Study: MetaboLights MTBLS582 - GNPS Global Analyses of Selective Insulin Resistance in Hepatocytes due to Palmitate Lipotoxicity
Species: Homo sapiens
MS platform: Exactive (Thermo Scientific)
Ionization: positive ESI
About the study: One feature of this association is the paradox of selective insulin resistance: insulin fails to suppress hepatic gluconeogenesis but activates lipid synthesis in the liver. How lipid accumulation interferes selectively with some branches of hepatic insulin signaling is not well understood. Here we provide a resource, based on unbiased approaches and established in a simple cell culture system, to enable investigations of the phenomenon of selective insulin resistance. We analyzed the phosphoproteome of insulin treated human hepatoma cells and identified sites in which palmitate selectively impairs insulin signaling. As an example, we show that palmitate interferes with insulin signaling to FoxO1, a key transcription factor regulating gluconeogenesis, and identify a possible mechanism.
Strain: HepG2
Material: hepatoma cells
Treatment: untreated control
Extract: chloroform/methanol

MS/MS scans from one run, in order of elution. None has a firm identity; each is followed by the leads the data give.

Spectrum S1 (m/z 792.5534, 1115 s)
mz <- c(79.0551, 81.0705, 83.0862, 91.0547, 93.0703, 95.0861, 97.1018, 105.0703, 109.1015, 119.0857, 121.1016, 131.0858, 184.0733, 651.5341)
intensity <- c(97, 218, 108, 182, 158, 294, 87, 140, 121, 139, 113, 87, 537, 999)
annotation <- c("C6H7+", "C6H9+", "C6H11+", "C7H7+", "C7H9+", "C7H11+", "C7H13+", "C8H9+", "C8H13+", "C9H11+", "C9H13+", "C10H11+", "C5H15NO4P+", NA)
Interpretation: Ion formula C45H79NO8P+; adduct and structure open.

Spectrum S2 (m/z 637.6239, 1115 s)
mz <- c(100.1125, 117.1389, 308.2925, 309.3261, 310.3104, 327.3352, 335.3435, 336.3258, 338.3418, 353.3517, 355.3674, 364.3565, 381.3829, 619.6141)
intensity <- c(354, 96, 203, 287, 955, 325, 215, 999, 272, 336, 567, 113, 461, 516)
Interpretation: Ion formula probably C40H81N2O3+.

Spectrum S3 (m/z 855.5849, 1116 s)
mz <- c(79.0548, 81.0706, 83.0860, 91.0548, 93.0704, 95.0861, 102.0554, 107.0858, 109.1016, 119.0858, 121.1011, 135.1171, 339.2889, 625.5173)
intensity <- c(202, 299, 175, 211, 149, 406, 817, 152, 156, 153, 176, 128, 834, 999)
annotation <- c("C6H7+", "C6H9+", "C6H11+", "C7H7+", "C7H9+", "C7H11+", "C4H8NO2+", "C8H11+", "C8H13+", "C9H11+", "C9H13+", "C10H15+", NA, NA)
Interpretation: Probably PS 40:5, C46H80NO10P, as [M+NH4]+.

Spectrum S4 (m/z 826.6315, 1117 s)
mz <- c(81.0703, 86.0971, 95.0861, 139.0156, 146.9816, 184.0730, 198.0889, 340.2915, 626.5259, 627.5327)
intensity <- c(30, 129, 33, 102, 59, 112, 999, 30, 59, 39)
annotation <- c(NA, "C5H12N+", NA, "C3H8O4P+", NA, "C9H12O4+•", "C6H17NO4P+", NA, NA, NA)
Interpretation: Ion formula probably C47H89NO8P+.

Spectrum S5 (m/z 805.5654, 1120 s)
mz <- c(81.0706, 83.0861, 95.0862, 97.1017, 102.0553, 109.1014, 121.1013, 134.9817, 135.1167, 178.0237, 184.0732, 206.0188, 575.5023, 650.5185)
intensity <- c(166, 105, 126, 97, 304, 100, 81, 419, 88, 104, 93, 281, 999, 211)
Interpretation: By mass alone: 121.1013 C9H13+, 109.1014 C8H13+, 102.0553 C4H8NO2+, 97.1017 C7H13+, 95.0862 C7H11+, 83.0861 C6H11+, 81.0706 C6H9+.

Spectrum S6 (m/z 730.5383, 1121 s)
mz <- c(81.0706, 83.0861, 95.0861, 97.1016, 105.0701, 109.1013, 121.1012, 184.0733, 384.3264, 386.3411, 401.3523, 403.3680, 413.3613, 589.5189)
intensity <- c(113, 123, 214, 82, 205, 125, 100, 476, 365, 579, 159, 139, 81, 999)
annotation <- c("C6H9+", "C6H11+", "C7H11+", "C7H13+", "C8H9+", "C8H13+", "C9H13+", "C5H15NO4P+", "C26H42NO+", NA, NA, NA, NA, NA)
Interpretation: Ion formula C40H77NO8P+; adduct and structure open. Likely class: Glycerophospholipids.

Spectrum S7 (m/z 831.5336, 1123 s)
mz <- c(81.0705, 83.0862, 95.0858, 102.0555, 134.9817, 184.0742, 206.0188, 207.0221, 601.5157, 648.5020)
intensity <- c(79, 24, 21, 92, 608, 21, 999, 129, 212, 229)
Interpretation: By mass alone: 102.0555 C4H8NO2+, 81.0705 C6H9+.

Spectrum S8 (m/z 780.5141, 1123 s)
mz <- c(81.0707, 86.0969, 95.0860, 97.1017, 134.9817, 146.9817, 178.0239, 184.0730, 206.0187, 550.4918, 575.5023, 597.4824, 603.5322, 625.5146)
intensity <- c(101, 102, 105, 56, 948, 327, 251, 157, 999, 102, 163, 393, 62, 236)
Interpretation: By mass alone: 97.1017 C7H13+, 95.0860 C7H11+, 86.0969 C5H12N+, 81.0707 C6H9+.

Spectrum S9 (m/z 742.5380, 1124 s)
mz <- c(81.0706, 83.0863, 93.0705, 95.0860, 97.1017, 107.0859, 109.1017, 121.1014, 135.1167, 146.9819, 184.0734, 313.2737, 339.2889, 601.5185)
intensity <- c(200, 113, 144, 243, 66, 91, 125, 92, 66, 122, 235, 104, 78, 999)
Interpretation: Ion formula C41H77NO8P+; adduct and structure open.

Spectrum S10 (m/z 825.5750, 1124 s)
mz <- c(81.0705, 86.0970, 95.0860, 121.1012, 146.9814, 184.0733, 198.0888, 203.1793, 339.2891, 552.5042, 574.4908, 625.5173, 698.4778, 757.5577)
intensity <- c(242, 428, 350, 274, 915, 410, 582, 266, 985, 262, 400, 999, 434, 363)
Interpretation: By mass alone: 121.1012 C9H13+, 95.0860 C7H11+, 86.0970 C5H12N+, 81.0705 C6H9+.

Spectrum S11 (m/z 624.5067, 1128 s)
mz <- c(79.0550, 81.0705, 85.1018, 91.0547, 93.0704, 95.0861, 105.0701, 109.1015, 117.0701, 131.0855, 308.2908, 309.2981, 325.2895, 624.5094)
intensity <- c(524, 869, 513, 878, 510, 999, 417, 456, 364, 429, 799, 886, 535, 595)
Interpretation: By mass alone: 131.0855 C10H11+, 117.0701 C9H9+, 109.1015 C8H13+, 105.0701 C8H9+, 95.0861 C7H11+, 93.0704 C7H9+, 91.0547 C7H7+, 85.1018 C6H13+, 81.0705 C6H9+, 79.0550 C6H7+.

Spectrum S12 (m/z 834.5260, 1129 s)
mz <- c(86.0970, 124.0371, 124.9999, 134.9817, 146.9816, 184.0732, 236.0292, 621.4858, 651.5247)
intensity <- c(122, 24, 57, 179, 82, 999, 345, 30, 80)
annotation <- c("C5H12N+", NA, NA, "CH5NaO4P+", "C2H5NaO4P+", NA, NA, NA, NA)
Interpretation: Ion formula probably C44H78NNaO10P+. This ion alone may not settle the call.

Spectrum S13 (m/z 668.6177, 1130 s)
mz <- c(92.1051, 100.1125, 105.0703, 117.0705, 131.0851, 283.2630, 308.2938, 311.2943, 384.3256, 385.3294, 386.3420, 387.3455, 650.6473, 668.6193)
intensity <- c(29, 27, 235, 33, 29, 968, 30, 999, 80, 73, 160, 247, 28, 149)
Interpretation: C41H82NO5+; most likely C41H82NO5 as [M]+. No structure assigned.

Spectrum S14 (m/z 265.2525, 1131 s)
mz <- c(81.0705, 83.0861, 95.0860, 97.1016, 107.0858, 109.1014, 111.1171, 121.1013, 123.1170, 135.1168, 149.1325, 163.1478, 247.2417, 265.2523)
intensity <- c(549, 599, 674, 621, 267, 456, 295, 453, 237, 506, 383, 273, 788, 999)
annotation <- c("C6H9+", "C6H11+", "C7H11+", "C7H13+", "C8H11+", "C8H13+", "C8H15+", "C9H13+", "C9H15+", "C10H15+", "C11H17+", "C12H19+", NA, "C18H33O+ (precursor)")
Interpretation: Ion formula C18H33O+; adduct and structure open. Likely class: Fatty Acyls.

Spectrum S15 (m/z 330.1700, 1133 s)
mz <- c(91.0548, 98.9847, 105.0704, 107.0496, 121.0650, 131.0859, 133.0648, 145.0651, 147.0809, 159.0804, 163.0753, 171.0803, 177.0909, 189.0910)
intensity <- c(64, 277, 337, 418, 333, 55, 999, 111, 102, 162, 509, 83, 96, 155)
annotation <- c("C7H7+", NA, "C8H9+", "C7H7O+", "C8H9O+", "C10H11+", "C9H9O+", "C10H9O+", "C10H11O+", "C11H11O+", "C10H11O2+", "C12H11O+", "C11H13O2+", "C12H13O2+")
Interpretation: [M+NH4]+ of C19H20O4; a weak lead is c1cc(OCC2CO2)ccc1Cc1ccc(OCC2CO2)cc1 or something close to it.
Structure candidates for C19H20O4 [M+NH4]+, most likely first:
- c1cc(OCC2CO2)ccc1Cc1ccc(OCC2CO2)cc1 (15%)
- c1ccc(OCC2CO2)c(Cc2ccccc2OCC2CO2)c1 (12%)
- c1ccc(OCC2CO2)c(Cc2ccc(OCC3CO3)cc2)c1 (7%)
- not listed (66%)

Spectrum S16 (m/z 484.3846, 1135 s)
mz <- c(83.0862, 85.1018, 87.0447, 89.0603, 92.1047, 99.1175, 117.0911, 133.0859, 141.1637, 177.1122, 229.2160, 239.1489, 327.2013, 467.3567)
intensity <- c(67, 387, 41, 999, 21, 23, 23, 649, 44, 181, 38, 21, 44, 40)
annotation <- c("C6H11+", "C6H13+", "C4H7O2+", "C4H9O2+", NA, NA, NA, "C6H13O3+", "C10H21+", "C8H17O4+", NA, NA, NA, NA)
Interpretation: [M+NH4]+ of C24H50O8; a weak lead is CCCCCCCCCCOCCOCCOCCOCCOCCOCCOCCO or something close to it.
Structure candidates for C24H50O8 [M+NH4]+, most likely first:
- CCCCCCCCCCOCCOCCOCCOCCOCCOCCOCCO (54%)
- not listed (46%)

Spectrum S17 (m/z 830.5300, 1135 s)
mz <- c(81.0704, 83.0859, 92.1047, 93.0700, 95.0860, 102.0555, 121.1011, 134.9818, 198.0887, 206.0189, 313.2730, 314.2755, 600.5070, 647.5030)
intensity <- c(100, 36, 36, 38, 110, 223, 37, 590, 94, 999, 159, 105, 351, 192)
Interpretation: By mass alone: 102.0555 C4H8NO2+, 95.0860 C7H11+, 81.0704 C6H9+.

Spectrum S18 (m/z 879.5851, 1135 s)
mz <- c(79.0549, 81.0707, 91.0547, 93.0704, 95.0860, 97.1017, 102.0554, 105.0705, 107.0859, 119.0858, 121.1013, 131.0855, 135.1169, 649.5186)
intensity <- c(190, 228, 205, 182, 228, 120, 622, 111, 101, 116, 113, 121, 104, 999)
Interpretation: By mass alone: 135.1169 C10H15+, 131.0855 C10H11+, 121.1013 C9H13+, 119.0858 C9H11+, 107.0859 C8H11+, 105.0705 C8H9+, 102.0554 C4H8NO2+, 97.1017 C7H13+, 95.0860 C7H11+, 93.0704 C7H9+, 91.0547 C7H7+, 81.0707 C6H9+, 79.0549 C6H7+.

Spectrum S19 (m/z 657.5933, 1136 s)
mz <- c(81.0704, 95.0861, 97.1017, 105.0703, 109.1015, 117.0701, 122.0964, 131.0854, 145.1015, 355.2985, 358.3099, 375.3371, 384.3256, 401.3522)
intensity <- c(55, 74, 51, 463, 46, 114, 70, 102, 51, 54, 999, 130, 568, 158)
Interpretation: Ion formula probably C42H77N2O3+.

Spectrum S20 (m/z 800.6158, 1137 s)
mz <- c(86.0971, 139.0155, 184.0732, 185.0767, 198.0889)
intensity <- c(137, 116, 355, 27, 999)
annotation <- c("C5H12N+", "C3H8O4P+", "C5H15NO4P+", NA, "C6H17NO4P+")
Interpretation: [M]+ of C45H87NO8P; a weak lead is CCCCCCCCC=CCCCCCCCC(=O)OCC(COP(=O)(OC)OCC[N+](C)(C)C)OC(=O)CCCCCCCC=CCCCCCCCC or something close to it.
Structure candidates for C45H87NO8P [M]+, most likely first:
- CCCCCCCCC=CCCCCCCCC(=O)OCC(COP(=O)(OC)OCC[N+](C)(C)C)OC(=O)CCCCCCCC=CCCCCCCCC (59%)
- not listed (41%)

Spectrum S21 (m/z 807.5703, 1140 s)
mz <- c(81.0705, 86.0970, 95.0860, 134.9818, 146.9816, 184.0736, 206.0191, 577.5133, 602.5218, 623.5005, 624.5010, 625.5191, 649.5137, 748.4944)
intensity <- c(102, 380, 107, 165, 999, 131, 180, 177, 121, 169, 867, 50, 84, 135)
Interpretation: By mass alone: 95.0860 C7H11+, 86.0970 C5H12N+, 81.0705 C6H9+.

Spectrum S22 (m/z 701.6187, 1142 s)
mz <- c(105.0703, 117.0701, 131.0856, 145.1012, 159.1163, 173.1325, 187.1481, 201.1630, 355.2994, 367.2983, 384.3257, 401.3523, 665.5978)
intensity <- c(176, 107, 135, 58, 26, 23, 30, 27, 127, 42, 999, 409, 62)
annotation <- c("C8H9+", "C9H9+", "C10H11+", "C11H13+", NA, NA, NA, NA, NA, NA, NA, NA, NA)
Interpretation: Ion formula probably C44H81N2O4+.
Structure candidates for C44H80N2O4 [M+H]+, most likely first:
- CCCCCCC(O)CCCCCCCCCCC(=O)NCc1cccc(CNC(=O)CCCCCCCCCCC(O)CCCCCC)c1 (42%)
- not listed (58%)

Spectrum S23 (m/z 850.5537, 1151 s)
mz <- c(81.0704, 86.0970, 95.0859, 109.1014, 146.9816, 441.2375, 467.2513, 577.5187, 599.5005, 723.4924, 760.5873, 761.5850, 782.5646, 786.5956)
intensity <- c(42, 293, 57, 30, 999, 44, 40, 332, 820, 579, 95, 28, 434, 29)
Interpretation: By mass alone: 95.0859 C7H11+, 86.0970 C5H12N+.

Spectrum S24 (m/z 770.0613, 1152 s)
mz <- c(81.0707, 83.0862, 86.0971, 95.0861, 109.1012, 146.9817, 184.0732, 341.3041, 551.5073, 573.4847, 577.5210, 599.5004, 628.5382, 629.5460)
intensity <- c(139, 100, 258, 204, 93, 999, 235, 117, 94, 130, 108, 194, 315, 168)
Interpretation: By mass alone: 109.1012 C8H13+, 95.0861 C7H11+, 86.0971 C5H12N+, 83.0862 C6H11+, 81.0707 C6H9+.

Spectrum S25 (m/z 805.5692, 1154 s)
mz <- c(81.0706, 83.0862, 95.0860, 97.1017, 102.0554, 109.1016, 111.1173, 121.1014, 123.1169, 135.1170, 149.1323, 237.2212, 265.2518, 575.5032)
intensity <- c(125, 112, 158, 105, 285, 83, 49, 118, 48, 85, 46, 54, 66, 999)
annotation <- c("C6H9+", "C6H11+", "C7H11+", "C7H13+", NA, "C8H13+", "C8H15+", "C9H13+", "C9H15+", "C10H15+", "C11H17+", NA, "C16H34NaO+", "C35H68NaO4+")
Interpretation: Ion formula probably C45H83NaO8P+. This ion alone may not settle the call.

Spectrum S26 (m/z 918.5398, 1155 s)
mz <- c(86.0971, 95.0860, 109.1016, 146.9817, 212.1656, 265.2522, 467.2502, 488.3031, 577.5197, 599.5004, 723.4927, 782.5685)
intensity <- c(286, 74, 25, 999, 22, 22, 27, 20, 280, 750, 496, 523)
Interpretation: By mass alone: 95.0860 C7H11+, 86.0971 C5H12N+.

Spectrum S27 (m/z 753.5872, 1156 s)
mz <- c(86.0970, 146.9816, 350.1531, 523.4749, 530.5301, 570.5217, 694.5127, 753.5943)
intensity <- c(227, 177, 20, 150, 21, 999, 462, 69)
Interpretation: Ion formula C41H83N2NaO6P+; adduct and structure open.

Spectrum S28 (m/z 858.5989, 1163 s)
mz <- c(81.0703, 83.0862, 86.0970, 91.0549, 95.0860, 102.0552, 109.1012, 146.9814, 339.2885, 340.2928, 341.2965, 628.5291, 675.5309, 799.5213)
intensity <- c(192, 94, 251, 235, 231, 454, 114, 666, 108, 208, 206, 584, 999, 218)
annotation <- c("C6H9+", "C6H11+", "C5H12N+", "C7H7+", "C7H11+", "C4H8NO2+", "C8H13+", "C2H5NaO4P+", "C19H40NaO3+", NA, NA, "C38H71NNaO4+", NA, NA)
Interpretation: Probably PC 40:5, C48H86NO8P, as [M+Na]+.

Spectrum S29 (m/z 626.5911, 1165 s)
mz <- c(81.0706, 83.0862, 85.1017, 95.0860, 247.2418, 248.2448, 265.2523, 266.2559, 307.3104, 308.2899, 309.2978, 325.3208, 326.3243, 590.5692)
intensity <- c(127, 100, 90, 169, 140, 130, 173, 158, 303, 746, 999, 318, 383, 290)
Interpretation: Ion formula C38H77N2O4+; adduct and structure open. What was isolated is the M+1 isotope of that ion.
